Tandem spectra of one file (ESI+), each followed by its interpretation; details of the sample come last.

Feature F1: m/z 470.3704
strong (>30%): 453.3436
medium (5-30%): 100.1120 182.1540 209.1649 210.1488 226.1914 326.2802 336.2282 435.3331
[M+NH4]+ of C24H44N4O4; best candidate, uncertain: O=C1CCCCC(=O)NCCCCCCNC(=O)CCCCC(=O)NCCCCCCN1. Class: Lactams. (p = 0.68). It comes off at 4.7 min.
Peaks:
  100.1120: C6H14N+
  182.1540: C11H20NO+
  209.1649: C12H21N2O+
  210.1488: C12H20NO2+
  226.1914: C12H24N3O+
  326.2802: C18H36N3O2+
  435.3331: C24H43N4O3+
  453.3436: C24H45N4O4+
Chance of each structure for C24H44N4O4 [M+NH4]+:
  O=C1CCCCC(=O)NCCCCCCNC(=O)CCCCC(=O)NCCCCCCN1, p=0.68
  none of these, p=0.32

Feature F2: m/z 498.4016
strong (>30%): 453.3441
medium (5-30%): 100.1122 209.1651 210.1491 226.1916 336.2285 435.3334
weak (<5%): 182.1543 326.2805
Mass differences fit C2H7N to 453.3441. Low-mass fragments fit 100.1122 C6H14N+. It comes off at 4.7 min.

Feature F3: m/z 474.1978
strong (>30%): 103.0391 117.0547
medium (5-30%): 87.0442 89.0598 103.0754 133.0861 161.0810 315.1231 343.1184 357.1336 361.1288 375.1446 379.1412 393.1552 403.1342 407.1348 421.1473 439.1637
C21H32NO11+; most likely C21H28O11 as [M+NH4]+. No structure assigned. (p = 0.82). It comes off at 4.7 min.
Peaks:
  87.0442: C4H7O2+
  89.0598: C4H9O2+
  103.0391: C4H7O3+
  103.0754: C5H11O2+
  117.0547: C5H9O3+
  133.0861: C6H13O3+
  161.0810: C7H13O4+
  315.1231: C18H19O5+
  343.1184: C19H19O6+
  357.1336: C20H21O6+
  361.1288: C19H21O7+
  375.1446: C20H23O7+
  393.1552: C20H25O8+
  407.1348: C20H23O9+

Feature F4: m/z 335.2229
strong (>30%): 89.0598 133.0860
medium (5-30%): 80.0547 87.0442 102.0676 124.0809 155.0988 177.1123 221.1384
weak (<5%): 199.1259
C20H31O4+; most likely C20H30O4 as [M+H]+. No structure assigned. (p = 0.77). It comes off at 4.8 min.
Peaks:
  87.0442: C4H7O2+
Chance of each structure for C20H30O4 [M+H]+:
  Prostaglandin J2, CCCCCC(O)C=CC1C(=O)C=CC1CC=CCCCC(=O)O, p=0.28
  none of these, p=0.72

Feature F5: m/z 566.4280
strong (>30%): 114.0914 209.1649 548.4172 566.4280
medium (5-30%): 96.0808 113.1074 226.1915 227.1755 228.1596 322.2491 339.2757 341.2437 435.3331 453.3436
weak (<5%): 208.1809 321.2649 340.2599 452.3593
[M+H]+ of C30H55N5O5; best candidate, uncertain: O=C1CCCCCNC(=O)CCCCCNC(=O)CCCCCNC(=O)CCCCCNC(=O)CCCCCN1. (p = 0.58). It comes off at 4.8 min.
Peaks:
  96.0808: C6H10N+
  113.1074: C6H13N2+
  114.0914: C6H12NO+
  208.1809: C12H22N3+
  209.1649: C12H21N2O+
  226.1915: C12H24N3O+
  227.1755: C12H23N2O2+
  228.1596: C12H22NO3+
  322.2491: C18H32N3O2+
  339.2757: C18H35N4O2+
  340.2599: C18H34N3O3+
  341.2437: C18H33N2O4+
  435.3331: C24H43N4O3+
  452.3593: C24H46N5O3+
  453.3436: C24H45N4O4+
  548.4172: C30H54N5O4+
  566.4280: C30H56N5O5+ (precursor)
Chance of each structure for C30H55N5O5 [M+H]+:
  O=C1CCCCCNC(=O)CCCCCNC(=O)CCCCCNC(=O)CCCCCNC(=O)CCCCCN1, p=0.58
  none of these, p=0.42

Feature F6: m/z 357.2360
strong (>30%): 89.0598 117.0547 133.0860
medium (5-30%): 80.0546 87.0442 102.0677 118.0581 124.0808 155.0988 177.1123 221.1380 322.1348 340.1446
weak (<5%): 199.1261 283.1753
Low-mass fragments fit 133.0860 C6H13O3+, 117.0547 C5H9O3+, 89.0598 C4H9O2+, 87.0442 C4H7O2+. Commonly read as 133.0860 (polyethylene glycol unit), 89.0598 (polyethylene glycol unit), though other structures fit. It comes off at 4.8 min.

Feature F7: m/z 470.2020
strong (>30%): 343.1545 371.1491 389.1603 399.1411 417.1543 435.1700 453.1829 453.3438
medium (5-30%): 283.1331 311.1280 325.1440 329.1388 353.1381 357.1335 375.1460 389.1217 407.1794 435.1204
Ion formula C22H32NO10+; adduct and structure open. (p = 0.99). It comes off at 4.9 min.
Peaks:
  311.1280: C19H19O4+
  325.1440: C20H21O4+
  329.1388: C19H21O5+
  343.1545: C20H23O5+
  353.1381: C21H21O5+
  357.1335: C20H21O6+
  371.1491: C21H23O6+
  389.1603: C21H25O7+
  407.1794: C17H29NO10+•
  417.1543: C22H25O8+

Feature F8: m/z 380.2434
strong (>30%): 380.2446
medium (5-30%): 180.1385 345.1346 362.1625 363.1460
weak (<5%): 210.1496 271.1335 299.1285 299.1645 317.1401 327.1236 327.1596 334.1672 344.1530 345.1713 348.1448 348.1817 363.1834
Likely calcium adduct ion: CaC15H38N3O5+. (p = 0.57). It comes off at 4.9 min.

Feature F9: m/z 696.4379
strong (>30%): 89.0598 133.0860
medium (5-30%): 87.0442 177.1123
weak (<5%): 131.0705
Likely HO-PEG15-OH, OCCOCCOCCOCCOCCOCCOCCOCCOCCOCCOCCOCCOCCOCCOCCO (C30H62O16, [M+NH4]+). Class: Organooxygen compounds. (p = 0.89). It comes off at 4.9 min.
Peaks:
  87.0442: C4H7O2+
  89.0598: C4H9O2+ (piece *CCOCCO)
  131.0705: C6H11O3+
  133.0860: C6H13O3+ (piece *CCOCCOCCO)
  177.1123: C8H17O4+ (piece *CCOCCOCCOCCO)
Chance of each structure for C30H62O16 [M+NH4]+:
  HO-PEG15-OH, OCCOCCOCCOCCOCCOCCOCCOCCOCCOCCOCCOCCOCCOCCOCCO, p=0.89
  none of these, p=0.11

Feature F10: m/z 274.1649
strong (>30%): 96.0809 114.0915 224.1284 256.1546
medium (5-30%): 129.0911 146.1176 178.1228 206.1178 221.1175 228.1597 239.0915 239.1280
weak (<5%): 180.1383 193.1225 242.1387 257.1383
[M+H]+ of C13H23NO5; best candidate, uncertain: 6-[(6-methoxy-6-oxohexyl)amino]-6-oxohexanoic acid, COC(=O)CCCCCNC(=O)CCCCC(=O)O. Class: Fatty Acyls. (p = 0.66). It comes off at 5.0 min.
Peaks:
  96.0809: C6H10N+
  114.0915: C6H12NO+
  129.0911: C7H13O2+
  146.1176: C7H16NO2+
  178.1228: C11H16NO+
  180.1383: C11H18NO+
  193.1225: C12H17O2+
  206.1178: C12H16NO2+
  221.1175: C13H17O3+
  224.1284: C12H18NO3+
  228.1597: C12H22NO3+
  239.1280: C13H19O4+
  242.1387: C12H20NO4+
  256.1546: C13H22NO4+
  257.1383: C13H21O5+
Chance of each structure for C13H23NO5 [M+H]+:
  6-[(6-methoxy-6-oxohexyl)amino]-6-oxohexanoic acid, COC(=O)CCCCCNC(=O)CCCCC(=O)O, p=0.66
  none of these, p=0.34

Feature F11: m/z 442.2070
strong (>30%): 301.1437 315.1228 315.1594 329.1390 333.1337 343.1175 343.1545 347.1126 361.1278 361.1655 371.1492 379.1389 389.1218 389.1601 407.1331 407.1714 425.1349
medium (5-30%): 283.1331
C21H32NO9+; most likely C21H28O9 as [M+NH4]+. No structure assigned. (p = 0.92). It comes off at 5.0 min.
Peaks:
  283.1331: C18H19O3+
  301.1437: C18H21O4+
  315.1228: C18H19O5+
  315.1594: C19H23O4+
  329.1390: C19H21O5+
  333.1337: C18H21O6+
  343.1175: C19H19O6+
  343.1545: C20H23O5+
  347.1126: C18H19O7+
  361.1278: C19H21O7+
  361.1655: C20H25O6+
  371.1492: C21H23O6+
  379.1389: C19H23O8+
  389.1601: C21H25O7+
  407.1714: C21H27O8+

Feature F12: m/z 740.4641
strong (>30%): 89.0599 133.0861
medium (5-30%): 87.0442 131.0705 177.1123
Likely HO-PEG16-OH, OCCOCCOCCOCCOCCOCCOCCOCCOCCOCCOCCOCCOCCOCCOCCOCCO (C32H66O17, [M+NH4]+). Class: Organooxygen compounds. (p = 0.84). It comes off at 5.0 min.
Peaks:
  87.0442: C4H7O2+
  89.0599: C4H9O2+ (piece *CCOCCO)
  131.0705: C6H11O3+
  133.0861: C6H13O3+ (piece *CCOCCOCCO)
  177.1123: C8H17O4+ (piece *CCOCCOCCOCCO)
Chance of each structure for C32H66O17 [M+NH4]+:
  HO-PEG16-OH, OCCOCCOCCOCCOCCOCCOCCOCCOCCOCCOCCOCCOCCOCCOCCOCCO, p=0.84
  none of these, p=0.16

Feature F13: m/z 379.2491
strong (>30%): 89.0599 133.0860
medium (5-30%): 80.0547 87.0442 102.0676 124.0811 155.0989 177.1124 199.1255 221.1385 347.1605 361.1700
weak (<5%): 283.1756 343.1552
Best ion formula, uncertain: C22H35O5+. (p = 0.74). It comes off at 5.0 min.
Peaks:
  87.0442: C4H7O2+

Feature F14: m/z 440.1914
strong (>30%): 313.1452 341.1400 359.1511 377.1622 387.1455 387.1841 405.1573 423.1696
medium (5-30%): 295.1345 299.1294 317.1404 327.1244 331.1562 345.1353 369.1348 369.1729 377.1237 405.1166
C21H30NO9+; most likely C21H26O9 as [M+NH4]+. No structure assigned. It comes off at 5.0 min.

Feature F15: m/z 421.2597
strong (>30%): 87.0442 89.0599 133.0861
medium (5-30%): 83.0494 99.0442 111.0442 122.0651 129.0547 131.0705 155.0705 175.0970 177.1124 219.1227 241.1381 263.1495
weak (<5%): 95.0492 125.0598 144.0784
Best ion formula, uncertain: C24H37O6+. This spectrum alone may not be enough to confirm it. (p = 0.60). It comes off at 5.1 min.
Peaks:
  83.0494: C5H7O+
  87.0442: C4H7O2+
  95.0492: C6H7O+
  99.0442: C5H7O2+
  111.0442: C6H7O2+
  125.0598: C7H9O2+
  129.0547: C6H9O3+
  131.0705: C6H11O3+
  155.0705: C8H11O3+
  175.0970: C8H15O4+
  219.1227: C10H19O5+
  263.1495: C12H23O6+

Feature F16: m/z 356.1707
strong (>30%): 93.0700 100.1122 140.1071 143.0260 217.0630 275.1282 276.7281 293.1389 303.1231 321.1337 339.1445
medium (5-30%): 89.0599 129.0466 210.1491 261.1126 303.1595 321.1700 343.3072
Mass differences fit NH3 to 339.1445, H2O + NH3 to 321.1337. Tentative formulas, best first: C17H26NO7+, score 0.89. If C17H26NO7+: assigned ions: 339.1445 C17H23O7+, 321.1337 C17H21O6+, 303.1231 C17H19O5+, 293.1389 C16H21O5+, 275.1282 C16H19O4+, 261.1126 C15H17O4+, 210.1491 C12H20NO2+, 93.0700 C7H9+, 89.0599 C4H9O2+. It comes off at 5.1 min.

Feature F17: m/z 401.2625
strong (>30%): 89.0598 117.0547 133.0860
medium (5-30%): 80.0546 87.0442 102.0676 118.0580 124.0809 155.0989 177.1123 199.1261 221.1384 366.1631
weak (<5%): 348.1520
Low-mass fragments fit 133.0860 C6H13O3+, 117.0547 C5H9O3+, 89.0598 C4H9O2+, 87.0442 C4H7O2+. Commonly read as 133.0860 (polyethylene glycol unit), 89.0598 (polyethylene glycol unit), though other structures fit. It comes off at 5.1 min.

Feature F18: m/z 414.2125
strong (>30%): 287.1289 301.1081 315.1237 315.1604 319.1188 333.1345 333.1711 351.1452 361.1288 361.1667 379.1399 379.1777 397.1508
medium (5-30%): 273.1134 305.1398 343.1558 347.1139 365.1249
C20H32NO8+; most likely C20H28O8 as [M+NH4]+. No structure assigned. It comes off at 5.1 min.

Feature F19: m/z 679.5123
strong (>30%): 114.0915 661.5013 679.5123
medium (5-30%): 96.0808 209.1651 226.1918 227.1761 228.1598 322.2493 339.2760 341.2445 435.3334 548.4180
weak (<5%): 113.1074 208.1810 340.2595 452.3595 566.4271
Best ion formula, uncertain: C36H67N6O6+. This scan alone may not settle the call. (p = 0.88). It comes off at 5.2 min.
Peaks:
  96.0808: C6H10N+
  113.1074: C6H13N2+
  114.0915: C6H12NO+
  208.1810: C12H22N3+
  209.1651: C12H21N2O+
  226.1918: C12H24N3O+
  227.1761: C12H23N2O2+
  228.1598: C12H22NO3+
  322.2493: C18H32N3O2+
  339.2760: C18H35N4O2+
  340.2595: C18H34N3O3+
  435.3334: C24H43N4O3+
  452.3595: C24H46N5O3+
  548.4180: C30H54N5O4+
  566.4271: C30H56N5O5+
  661.5013: C36H65N6O5+
  679.5123: C36H67N6O6+ (precursor)

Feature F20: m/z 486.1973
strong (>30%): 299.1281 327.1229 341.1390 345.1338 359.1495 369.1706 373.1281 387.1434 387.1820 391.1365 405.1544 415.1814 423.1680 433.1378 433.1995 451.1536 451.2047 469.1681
Ion formula C22H32NO11+; adduct and structure open. (p = 0.99). It comes off at 5.2 min.
Peaks:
  327.1229: C19H19O5+
  341.1390: C20H21O5+
  345.1338: C19H21O6+
  359.1495: C20H23O6+
  373.1281: C20H21O7+
  387.1434: C21H23O7+
  405.1544: C21H25O8+

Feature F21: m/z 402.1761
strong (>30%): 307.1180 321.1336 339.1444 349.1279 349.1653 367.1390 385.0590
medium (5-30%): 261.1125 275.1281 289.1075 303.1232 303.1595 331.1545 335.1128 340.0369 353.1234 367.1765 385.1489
C18H28NO9+; most likely C18H24O9 as [M+NH4]+. No structure assigned. (p = 0.97). It comes off at 5.2 min.
Peaks:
  261.1125: C15H17O4+
  275.1281: C16H19O4+
  289.1075: C16H17O5+
  303.1232: C17H19O5+
  307.1180: C16H19O6+
  321.1336: C17H21O6+
  335.1128: C17H19O7+
  339.1444: C17H23O7+
  349.1279: C18H21O7+
  353.1234: C17H21O8+
  367.1390: C18H23O8+
  385.1489: C18H25O9+

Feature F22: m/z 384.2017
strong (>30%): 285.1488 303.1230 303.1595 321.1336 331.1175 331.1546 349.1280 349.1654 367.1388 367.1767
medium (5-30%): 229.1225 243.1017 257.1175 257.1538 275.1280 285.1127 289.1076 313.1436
C19H30NO7+; most likely C19H26O7 as [M+NH4]+. No structure assigned. (p = 0.99). It comes off at 5.3 min.
Peaks:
  257.1175: C16H17O3+
  257.1538: C17H21O2+
  275.1280: C16H19O4+
  285.1127: C17H17O4+
  285.1488: C18H21O3+
  289.1076: C16H17O5+
  303.1230: C17H19O5+
  303.1595: C18H23O4+
  313.1436: C19H21O4+
  321.1336: C17H21O6+
  331.1546: C19H23O5+
  349.1654: C19H25O6+
  367.1767: C19H27O7+

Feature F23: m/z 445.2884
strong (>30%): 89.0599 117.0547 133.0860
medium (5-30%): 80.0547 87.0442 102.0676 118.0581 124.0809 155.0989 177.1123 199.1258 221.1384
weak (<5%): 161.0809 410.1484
Low-mass fragments fit 133.0860 C6H13O3+, 117.0547 C5H9O3+, 89.0599 C4H9O2+, 87.0442 C4H7O2+. Commonly read as 133.0860 (polyethylene glycol unit), 89.0599 (polyethylene glycol unit), though other structures fit. It comes off at 5.3 min.

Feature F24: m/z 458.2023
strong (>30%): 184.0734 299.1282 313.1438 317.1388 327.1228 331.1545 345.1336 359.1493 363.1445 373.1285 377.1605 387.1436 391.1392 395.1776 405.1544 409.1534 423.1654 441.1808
Mass differences fit H2O + NH3 to 423.1654. Tentative formulas, best first: C21H32NO10+, score 0.63. If C21H32NO10+: fragments: 423.1654 C21H27O9+, 405.1544 C21H25O8+, 391.1392 C20H23O8+, 387.1436 C21H23O7+, 377.1605 C20H25O7+, 373.1285 C20H21O7+, 363.1445 C19H23O7+, 359.1493 C20H23O6+, 345.1336 C19H21O6+, 331.1545 C19H23O5+, 327.1228 C19H19O5+, 317.1388 C18H21O5+, 313.1438 C19H21O4+, 299.1282 C18H19O4+. It comes off at 5.4 min.

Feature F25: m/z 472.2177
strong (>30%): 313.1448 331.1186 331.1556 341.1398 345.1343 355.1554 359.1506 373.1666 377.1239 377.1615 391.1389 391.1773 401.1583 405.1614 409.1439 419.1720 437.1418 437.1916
C22H34NO10+; most likely C22H30O10 as [M+NH4]+. No structure assigned. It comes off at 5.4 min.

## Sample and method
Source given for the study: environmental samples
Acquired on: Q Exactive
Study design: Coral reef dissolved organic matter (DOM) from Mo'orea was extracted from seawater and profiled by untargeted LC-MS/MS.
Method: Q Exactive LC-MS/MS, PPL extract
Material: seawater DOM (PPL extract)
Setting: coral reef, Mo'orea
Project: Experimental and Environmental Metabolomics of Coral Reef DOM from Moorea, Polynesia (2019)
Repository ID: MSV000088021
